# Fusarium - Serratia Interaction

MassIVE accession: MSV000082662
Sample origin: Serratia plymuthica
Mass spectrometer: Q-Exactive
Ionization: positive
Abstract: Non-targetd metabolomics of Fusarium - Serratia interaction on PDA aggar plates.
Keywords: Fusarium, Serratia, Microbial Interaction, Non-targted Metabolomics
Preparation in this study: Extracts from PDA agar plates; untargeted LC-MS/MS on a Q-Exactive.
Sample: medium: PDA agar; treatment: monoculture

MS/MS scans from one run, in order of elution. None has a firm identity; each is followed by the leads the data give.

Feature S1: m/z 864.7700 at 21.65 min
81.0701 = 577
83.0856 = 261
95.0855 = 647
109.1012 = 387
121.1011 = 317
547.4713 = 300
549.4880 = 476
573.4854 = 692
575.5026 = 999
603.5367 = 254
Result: Best ion formula, uncertain: C53H102NO7+.
Peaks:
- 81.0701 C6H9+
- 83.0856 C6H11+
- 95.0855 C7H11+
- 109.1012 C8H13+
- 121.1011 C9H13+
- 547.4713 C35H63O4+
- 549.4880 C35H65O4+
- 575.5026 C37H67O4+
- 603.5367 C39H71O4+

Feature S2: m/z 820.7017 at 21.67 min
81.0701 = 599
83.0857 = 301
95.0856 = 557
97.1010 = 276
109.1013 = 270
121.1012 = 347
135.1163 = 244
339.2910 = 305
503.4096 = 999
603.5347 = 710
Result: By mass alone: 135.1163 C10H15+, 121.1012 C9H13+, 109.1013 C8H13+, 97.1010 C7H13+, 95.0856 C7H11+, 83.0857 C6H11+, 81.0701 C6H9+. No confident formula. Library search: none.

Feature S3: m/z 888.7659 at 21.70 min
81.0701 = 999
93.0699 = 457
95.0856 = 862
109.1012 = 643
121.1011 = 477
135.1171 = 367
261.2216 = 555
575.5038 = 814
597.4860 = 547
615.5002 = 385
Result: Best ion formula, uncertain: C55H102NO7+.
Peaks:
- 81.0701 C6H9+
- 93.0699 C7H9+
- 95.0856 C7H11+
- 109.1012 C8H13+
- 121.1011 C9H13+
- 135.1171 C10H15+
- 261.2216 C18H29O+
- 575.5038 C37H67O4+
- 615.5002 C39H67O5+
